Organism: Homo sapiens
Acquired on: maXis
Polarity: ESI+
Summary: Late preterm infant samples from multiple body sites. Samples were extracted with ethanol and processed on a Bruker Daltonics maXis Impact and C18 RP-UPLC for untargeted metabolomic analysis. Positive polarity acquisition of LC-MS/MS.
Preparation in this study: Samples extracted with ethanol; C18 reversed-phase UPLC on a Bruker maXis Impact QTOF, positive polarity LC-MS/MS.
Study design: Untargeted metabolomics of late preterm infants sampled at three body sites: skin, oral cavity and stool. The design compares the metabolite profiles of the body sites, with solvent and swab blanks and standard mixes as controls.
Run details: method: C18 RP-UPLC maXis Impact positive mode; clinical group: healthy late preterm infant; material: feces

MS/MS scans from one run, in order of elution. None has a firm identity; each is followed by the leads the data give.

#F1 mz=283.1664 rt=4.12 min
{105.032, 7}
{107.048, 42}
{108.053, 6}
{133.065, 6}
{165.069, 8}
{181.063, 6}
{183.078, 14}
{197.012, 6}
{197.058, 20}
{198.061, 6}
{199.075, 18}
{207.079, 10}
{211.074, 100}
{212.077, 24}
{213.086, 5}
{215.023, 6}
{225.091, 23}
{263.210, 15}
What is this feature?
Tentative composition C19H23O2+. Confidence 0.64.
Peak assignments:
- 225.091 C15H13O2+ loss of C4H10
- 211.074 C14H11O2+ loss of C5H12
- 199.075 C13H11O2+ loss of C6H12
- 197.058 C13H9O2+ loss of C6H14
- 165.069 C13H9+ loss of C6H14O2
- 133.065 C9H9O+ loss of C10H14O
- 107.048 C7H7O+ loss of C12H16O

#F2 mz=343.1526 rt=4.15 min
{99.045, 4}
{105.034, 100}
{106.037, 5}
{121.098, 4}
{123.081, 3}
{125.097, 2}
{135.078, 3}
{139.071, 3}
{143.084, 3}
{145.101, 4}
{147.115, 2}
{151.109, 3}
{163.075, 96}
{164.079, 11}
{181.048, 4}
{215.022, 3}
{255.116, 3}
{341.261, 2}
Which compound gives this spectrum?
Tentatively Di(propylene glycol) dibenzoate, CC(COCC(C)OC(=O)c1ccccc1)OC(=O)c1ccccc1 (C20H22O5, [M+H]+). Likely class: Benzene and substituted derivatives. Confidence 0.60.
Peak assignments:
- 163.075 C10H11O2+ loss of C10H12O3
- 105.034 C7H5O+
Possible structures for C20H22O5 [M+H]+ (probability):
- 60% Di(propylene glycol) dibenzoate, CC(COCC(C)OC(=O)c1ccccc1)OC(=O)c1ccccc1
- 11% 2-(2-benzoyloxypropoxy)propyl benzoate, CC(COC(=O)c1ccccc1)OCC(C)OC(=O)c1ccccc1
- 10% 3-(3-benzoyloxypropoxy)propyl benzoate, O=C(OCCCOCCCOC(=O)c1ccccc1)c1ccccc1
- 9% 2-(1-benzoyloxypropan-2-yloxy)propyl benzoate, CC(COC(=O)c1ccccc1)OC(C)COC(=O)c1ccccc1
- 10% something else

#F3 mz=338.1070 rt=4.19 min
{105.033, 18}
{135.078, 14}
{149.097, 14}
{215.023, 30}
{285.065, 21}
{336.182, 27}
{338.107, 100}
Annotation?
Tentative composition C18H18NaO5+. What was isolated is the M+1 isotope of that ion.

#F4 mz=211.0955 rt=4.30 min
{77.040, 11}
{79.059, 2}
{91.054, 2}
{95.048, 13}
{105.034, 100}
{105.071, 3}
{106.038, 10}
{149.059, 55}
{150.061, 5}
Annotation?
[M+H]+ of C11H14O4, probably 2-(2-Hydroxyethoxy)ethyl benzoate, O=C(OCCOCCO)c1ccccc1. Likely class: Benzene and substituted derivatives. Confidence 0.74.
Peak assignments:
- 149.059 C9H9O2+ (*CCOC(=O)c1ccccc1)
- 105.034 C7H5O+ benzoyl
- 95.048 C6H7O+ loss of C5H8O3
Possible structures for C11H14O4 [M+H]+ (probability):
- 74% 2-(2-Hydroxyethoxy)ethyl benzoate, O=C(OCCOCCO)c1ccccc1
- 26% something else

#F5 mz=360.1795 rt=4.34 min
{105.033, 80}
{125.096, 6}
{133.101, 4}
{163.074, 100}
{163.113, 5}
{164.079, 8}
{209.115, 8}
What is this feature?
Tentatively Di(propylene glycol) dibenzoate, CC(COCC(C)OC(=O)c1ccccc1)OC(=O)c1ccccc1 (C20H22O5, [M+NH4]+). Confidence 0.62.
Peak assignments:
- 163.074 C10H11O2+ loss of C10H15NO3
- 133.101 C10H13+
- 125.096 C8H13O+
- 105.033 C7H5O+
Possible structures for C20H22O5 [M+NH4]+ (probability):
- 62% Di(propylene glycol) dibenzoate, CC(COCC(C)OC(=O)c1ccccc1)OC(=O)c1ccccc1
- 14% 2-(2-benzoyloxypropoxy)propyl benzoate, CC(COC(=O)c1ccccc1)OCC(C)OC(=O)c1ccccc1
- 6% 2-(1-benzoyloxypropan-2-yloxy)propyl benzoate, CC(COC(=O)c1ccccc1)OC(C)COC(=O)c1ccccc1
- 4% 3-(3-benzoyloxypropoxy)propyl benzoate, O=C(OCCCOCCCOC(=O)c1ccccc1)c1ccccc1
- 14% something else

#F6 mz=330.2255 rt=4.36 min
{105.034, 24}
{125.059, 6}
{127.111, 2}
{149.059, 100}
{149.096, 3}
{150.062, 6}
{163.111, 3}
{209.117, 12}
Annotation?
C17H32NO5+; most likely C17H28O5 as [M+NH4]+. No structure assigned. A better scan would help confirm this. Confidence 0.76.
Peak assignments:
- 149.059 C9H9O2+ loss of C8H23NO3
- 125.059 C7H9O2+
- 105.034 C7H5O+

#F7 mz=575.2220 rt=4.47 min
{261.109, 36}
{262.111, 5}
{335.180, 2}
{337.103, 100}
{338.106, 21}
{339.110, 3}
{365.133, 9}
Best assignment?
Tentative composition C31H36NaO9+. Confidence 0.60.
Peak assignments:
- 337.103 C18H18NaO5+
- 261.109 C13H18NaO4+

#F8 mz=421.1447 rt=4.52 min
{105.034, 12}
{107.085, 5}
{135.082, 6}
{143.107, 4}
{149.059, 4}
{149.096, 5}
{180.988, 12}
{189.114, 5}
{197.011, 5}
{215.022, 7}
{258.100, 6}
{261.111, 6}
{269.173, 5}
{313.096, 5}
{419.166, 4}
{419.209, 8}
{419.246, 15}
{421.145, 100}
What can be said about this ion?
Tentative composition C19H26NaO9+. A better scan would help confirm this.

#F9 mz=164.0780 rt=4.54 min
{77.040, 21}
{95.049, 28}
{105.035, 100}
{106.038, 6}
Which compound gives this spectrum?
Ion formula C10H11O2+; adduct and structure open. What was isolated is the M+1 isotope of that ion.

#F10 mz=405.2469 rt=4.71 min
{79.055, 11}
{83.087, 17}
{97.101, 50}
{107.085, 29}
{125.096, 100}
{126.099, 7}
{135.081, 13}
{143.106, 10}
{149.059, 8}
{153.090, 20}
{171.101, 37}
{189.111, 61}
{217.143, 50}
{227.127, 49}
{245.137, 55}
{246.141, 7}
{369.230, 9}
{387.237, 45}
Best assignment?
Tentative composition C20H37O8+.
Peak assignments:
- 387.237 C20H35O7+ loss of H2O
- 245.137 C12H21O5+ loss of C8H16O3
- 227.127 C12H19O4+ loss of C8H18O4
- 217.143 C11H21O4+ loss of C9H16O4
- 189.111 C9H17O4+
- 171.101 C9H15O3+
- 153.090 C9H13O2+
- 149.059 C9H9O2+
- 143.106 C8H15O2+
- 135.081 C9H11O+
- 125.096 C8H13O+
- 107.085 C8H11+
- 97.101 C7H13+

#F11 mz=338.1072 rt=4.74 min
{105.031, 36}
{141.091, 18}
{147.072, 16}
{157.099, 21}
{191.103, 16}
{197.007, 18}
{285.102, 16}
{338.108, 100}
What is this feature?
Tentatively Diethylene glycol dibenzoate, O=C(OCCOCCOC(=O)c1ccccc1)c1ccccc1 (C18H18O5, [M+Na]+). What was isolated is the M+1 isotope of that ion. Confidence 0.62.

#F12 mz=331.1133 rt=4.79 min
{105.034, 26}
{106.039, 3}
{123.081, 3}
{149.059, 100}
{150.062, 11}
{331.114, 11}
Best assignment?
C16H20NaO6+; most likely C16H20O6 as [M+Na]+. No structure assigned. Confidence 0.84.
Peak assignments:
- 331.114 precursor
- 149.059 C9H9O2+ loss of C7H11NaO4
- 105.034 C7H5O+
Possible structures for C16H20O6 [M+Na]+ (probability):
- 9% 2-[2-(2-prop-2-enoyloxyethoxy)ethoxy]ethyl benzoate, C=CC(=O)OCCOCCOCCOC(=O)c1ccccc1
- 8% CCOC(=O)CC1(C2(c3ccccc3)OCCO2)OCCO1
- 83% something else

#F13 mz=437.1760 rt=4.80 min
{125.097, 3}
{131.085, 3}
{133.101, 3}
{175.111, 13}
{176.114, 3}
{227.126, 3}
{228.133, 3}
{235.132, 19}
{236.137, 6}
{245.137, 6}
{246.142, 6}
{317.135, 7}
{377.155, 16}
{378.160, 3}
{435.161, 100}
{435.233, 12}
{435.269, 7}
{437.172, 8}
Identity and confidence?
C20H30NaO9+; most likely C20H30O9 as [M+Na]+. No structure assigned.

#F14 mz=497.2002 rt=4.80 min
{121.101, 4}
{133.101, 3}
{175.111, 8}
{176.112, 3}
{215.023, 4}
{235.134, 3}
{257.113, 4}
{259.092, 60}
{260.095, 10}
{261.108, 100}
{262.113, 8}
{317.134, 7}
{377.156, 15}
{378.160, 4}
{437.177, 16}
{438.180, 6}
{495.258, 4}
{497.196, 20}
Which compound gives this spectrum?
Tentative composition C22H34NaO11+. A better scan would help confirm this. Confidence 0.70.
Peak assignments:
- 497.196 precursor
- 437.177 C20H30NaO9+ loss of C2H4O2
- 377.156 C18H26NaO7+ loss of C4H8O4
- 317.134 C16H22NaO5+ loss of C6H12O6
- 261.108 C13H18NaO4+
- 259.092 C13H16NaO4+
- 175.111 C12H15O+

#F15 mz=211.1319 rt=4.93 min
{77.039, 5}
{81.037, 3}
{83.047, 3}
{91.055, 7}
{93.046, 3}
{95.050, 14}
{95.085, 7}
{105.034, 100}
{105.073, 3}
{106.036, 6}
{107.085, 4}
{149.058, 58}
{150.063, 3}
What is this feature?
C12H19O3+; most likely C12H18O3 as [M+H]+. No structure assigned. A better scan would help confirm this. Confidence 0.90.
Peak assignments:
- 107.085 C8H11+ loss of C4H8O3
- 105.034 C7H5O+ loss of C5H14O2
- 95.085 C7H11+ loss of C5H8O3
- 95.050 C6H7O+ loss of C6H12O2
- 77.039 C6H5+ loss of C6H14O3

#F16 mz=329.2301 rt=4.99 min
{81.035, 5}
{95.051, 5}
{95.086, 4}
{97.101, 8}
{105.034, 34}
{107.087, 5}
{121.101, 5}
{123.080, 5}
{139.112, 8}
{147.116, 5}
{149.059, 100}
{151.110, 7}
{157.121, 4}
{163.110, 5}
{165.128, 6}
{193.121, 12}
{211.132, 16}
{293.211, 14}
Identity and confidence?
A weak lead: FA 18:2;O3, C18H32O5, [M+H]+. Confidence 0.58.
Peak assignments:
- 293.211 C18H29O3+ loss of 2 H2O
- 211.132 C12H19O3+ loss of C6H14O2
- 157.121 C9H17O2+ loss of C9H16O3
- 149.059 C9H9O2+ loss of C9H24O3
- 147.116 C11H15+ loss of C7H18O5
- 139.112 C9H15O+ loss of C9H18O4
- 123.080 C8H11O+
- 121.101 C9H13+
- 105.034 C7H5O+
- 97.101 C7H13+
- 95.086 C7H11+

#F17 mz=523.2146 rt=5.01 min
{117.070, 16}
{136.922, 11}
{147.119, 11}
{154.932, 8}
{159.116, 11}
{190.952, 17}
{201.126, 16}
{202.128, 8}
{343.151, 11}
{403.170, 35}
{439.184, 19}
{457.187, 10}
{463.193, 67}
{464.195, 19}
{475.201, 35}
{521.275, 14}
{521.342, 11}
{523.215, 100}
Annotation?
C24H36NaO11+; most likely C24H36O11 as [M+Na]+. No structure assigned.

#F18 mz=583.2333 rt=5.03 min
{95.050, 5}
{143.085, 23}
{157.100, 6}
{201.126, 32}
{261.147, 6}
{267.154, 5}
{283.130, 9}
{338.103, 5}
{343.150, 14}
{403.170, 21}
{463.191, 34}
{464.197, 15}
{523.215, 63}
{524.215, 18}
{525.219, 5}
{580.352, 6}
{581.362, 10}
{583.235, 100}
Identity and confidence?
Tentative composition C26H40NaO13+. Confidence 0.58.
Peak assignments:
- 583.235 precursor
- 463.191 C22H32NaO9+ loss of C4H8O4
- 403.170 C20H28NaO7+ loss of C6H12O6
- 343.150 C18H24NaO5+
- 283.130 C16H20NaO3+
- 261.147 C16H21O3+
- 201.126 C14H17O+
- 157.100 C12H13+
- 143.085 C11H11+

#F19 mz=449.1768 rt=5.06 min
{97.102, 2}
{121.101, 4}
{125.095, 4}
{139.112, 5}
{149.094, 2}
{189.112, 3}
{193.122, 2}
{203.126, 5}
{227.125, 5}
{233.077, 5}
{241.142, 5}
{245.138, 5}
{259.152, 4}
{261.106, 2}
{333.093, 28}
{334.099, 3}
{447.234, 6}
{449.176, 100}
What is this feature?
Tentative composition C21H30NaO9+. A better scan would help confirm this. Confidence 0.87.
Peak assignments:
- 449.176 precursor
- 333.093 C15H18NaO7+ loss of C6H12O2
- 245.138 C12H21O5+
- 241.142 C13H21O4+
- 233.077 C11H14NaO4+
- 227.125 C10H20NaO4+
- 203.126 C10H19O4+
- 193.122 C12H17O2+
- 189.112 C9H17O4+
- 149.094 C8H14NaO+
- 139.112 C9H15O+
- 125.095 C8H13O+
- 121.101 C9H13+

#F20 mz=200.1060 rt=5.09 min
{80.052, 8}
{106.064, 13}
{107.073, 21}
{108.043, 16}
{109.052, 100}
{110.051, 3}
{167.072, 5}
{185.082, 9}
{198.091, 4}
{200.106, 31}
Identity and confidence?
Tentatively 3-(4-methylanilino)phenol, Cc1ccc(Nc2cccc(O)c2)cc1 or a related isomer (C13H13NO, [M+H]+). Confidence 0.51.
Peak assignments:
- 200.106 precursor
- 109.052 C6H7NO+•
- 108.043 C6H6NO+ loss of C7H8
- 107.073 C7H9N+•
- 106.064 C7H8N+ loss of C6H6O

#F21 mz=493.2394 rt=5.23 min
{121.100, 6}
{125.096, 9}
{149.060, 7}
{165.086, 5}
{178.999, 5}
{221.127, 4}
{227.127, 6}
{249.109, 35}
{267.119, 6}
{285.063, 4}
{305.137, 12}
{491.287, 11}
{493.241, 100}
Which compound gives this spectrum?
C24H38NaO9+; most likely C24H38O9 as [M+Na]+. No structure assigned. A better scan would help confirm this. Confidence 0.80.
Peak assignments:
- 493.241 precursor
- 305.137 C17H21O5+ loss of C7H17NaO4
- 267.119 C12H20NaO5+
- 249.109 C12H18NaO4+
- 227.127 C12H19O4+
- 149.060 C9H9O2+
- 125.096 C8H13O+

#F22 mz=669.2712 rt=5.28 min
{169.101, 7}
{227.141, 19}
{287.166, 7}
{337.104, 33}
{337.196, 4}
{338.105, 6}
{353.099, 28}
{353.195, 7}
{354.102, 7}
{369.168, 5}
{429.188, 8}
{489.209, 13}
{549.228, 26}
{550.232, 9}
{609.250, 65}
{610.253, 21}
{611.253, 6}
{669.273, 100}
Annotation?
Tentative composition C30H46NaO15+. Confidence 0.69.
Peak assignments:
- 609.250 C28H42NaO13+ loss of C2H4O2
- 549.228 C26H38NaO11+ loss of C4H8O4
- 489.209 C24H34NaO9+ loss of C6H12O6
- 429.188 C22H30NaO7+
- 369.168 C20H26NaO5+
- 353.195 C19H29O6+
- 337.196 C17H30NaO5+
- 227.141 C16H19O+
- 169.101 C13H13+

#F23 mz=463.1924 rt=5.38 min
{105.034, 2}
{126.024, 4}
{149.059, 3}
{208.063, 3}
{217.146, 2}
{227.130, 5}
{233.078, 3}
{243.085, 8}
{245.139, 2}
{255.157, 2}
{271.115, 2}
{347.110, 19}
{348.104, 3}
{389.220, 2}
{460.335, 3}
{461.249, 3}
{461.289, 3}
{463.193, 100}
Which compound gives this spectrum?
Tentative composition C22H32NaO9+. A better scan would help confirm this. Confidence 0.79.
Peak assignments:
- 463.193 precursor
- 347.110 C16H20NaO7+ loss of C6H12O2
- 255.157 C12H24NaO4+
- 245.139 C12H21O5+
- 243.085 C11H15O6+
- 233.078 C11H14NaO4+
- 149.059 C9H9O2+

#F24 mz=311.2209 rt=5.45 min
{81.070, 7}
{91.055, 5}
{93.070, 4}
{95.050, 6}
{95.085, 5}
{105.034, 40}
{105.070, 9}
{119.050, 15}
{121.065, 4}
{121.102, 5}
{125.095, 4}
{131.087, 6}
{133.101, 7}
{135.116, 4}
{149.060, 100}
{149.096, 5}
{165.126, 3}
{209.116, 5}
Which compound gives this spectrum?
Ion formula C18H31O4+; adduct and structure open. A better scan would help confirm this. Confidence 0.97.
Peak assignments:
- 209.116 C12H17O3+ loss of C6H14O
- 149.096 C10H13O+ loss of C8H18O3
- 149.060 C9H9O2+ loss of C9H22O2
- 135.116 C10H15+ loss of C8H16O4
- 133.101 C10H13+ loss of C8H18O4
- 121.065 C8H9O+ loss of C10H22O3
- 119.050 C8H7O+ loss of C10H24O3
- 105.070 C8H9+
- 105.034 C7H5O+
- 95.085 C7H11+
- 95.050 C6H7O+
- 81.070 C6H9+

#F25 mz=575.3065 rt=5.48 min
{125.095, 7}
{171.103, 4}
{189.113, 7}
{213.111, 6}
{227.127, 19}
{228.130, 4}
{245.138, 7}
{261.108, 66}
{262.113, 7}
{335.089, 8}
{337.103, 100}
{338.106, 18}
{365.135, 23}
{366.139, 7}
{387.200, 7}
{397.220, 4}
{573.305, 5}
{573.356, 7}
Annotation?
Tentative composition C28H47O12+. A better scan would help confirm this. Some main peaks are unassigned, so the spectrum may be mixed.
